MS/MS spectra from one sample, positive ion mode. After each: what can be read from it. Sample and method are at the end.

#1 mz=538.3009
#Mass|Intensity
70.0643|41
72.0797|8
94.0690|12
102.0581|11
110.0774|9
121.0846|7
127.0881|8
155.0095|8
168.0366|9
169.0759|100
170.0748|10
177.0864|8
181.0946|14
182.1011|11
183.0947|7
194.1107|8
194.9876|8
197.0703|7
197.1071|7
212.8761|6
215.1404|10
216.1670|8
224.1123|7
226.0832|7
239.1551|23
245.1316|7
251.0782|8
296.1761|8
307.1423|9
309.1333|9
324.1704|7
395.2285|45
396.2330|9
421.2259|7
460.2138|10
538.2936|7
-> No annotation. Retention time: 12.2 min.

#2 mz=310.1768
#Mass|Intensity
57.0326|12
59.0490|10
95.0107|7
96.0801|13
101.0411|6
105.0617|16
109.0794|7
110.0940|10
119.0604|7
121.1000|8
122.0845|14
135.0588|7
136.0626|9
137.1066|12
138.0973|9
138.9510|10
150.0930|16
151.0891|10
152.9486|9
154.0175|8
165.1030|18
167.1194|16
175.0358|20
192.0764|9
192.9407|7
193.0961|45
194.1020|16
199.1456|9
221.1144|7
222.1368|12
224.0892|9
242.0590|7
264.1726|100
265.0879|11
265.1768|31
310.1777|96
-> Best ion formula, uncertain: C15H24N3O4+. A better scan would help confirm this. Retention time: 12.2 min.

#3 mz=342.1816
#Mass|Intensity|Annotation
57.0693|4|
69.0690|3|
70.0634|3|
71.0690|3|
80.0563|3|
83.0844|2|
86.0964|33|C5H12N+
95.0230|6|
95.0850|5|C7H11+
100.9407|2|
119.0374|2|
130.0684|3|
132.0825|4|
136.0626|4|
140.1450|3|
144.0153|2|
144.0813|11|C10H10N+
145.0856|4|
147.0800|2|
149.0143|4|
154.0686|3|
167.1051|3|
169.0723|2|
171.1163|9|C13H15+
181.0992|4|
182.1526|3|
191.1048|3|
196.0743|5|
197.0961|3|
197.1642|3|
199.1081|100|C9H15N2O3+
200.1121|6|
203.1477|2|
230.0999|3|
323.3067|3|
325.0222|3|
-> Best ion formula, uncertain: C19H24N3O3+. Retention time: 12.2 min.

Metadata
Sample origin: Pseudomonas aeruginosa
Mass spectrometer: timsTOF Pro
Preparation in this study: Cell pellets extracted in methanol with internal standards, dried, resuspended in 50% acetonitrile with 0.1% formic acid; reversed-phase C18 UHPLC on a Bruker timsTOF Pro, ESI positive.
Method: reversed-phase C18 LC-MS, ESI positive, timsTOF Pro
Material: bacterial cell pellet
Strain: isolate CH2682
Medium: LB medium
Time: grown to OD600 about 2
Extract: methanol
Project: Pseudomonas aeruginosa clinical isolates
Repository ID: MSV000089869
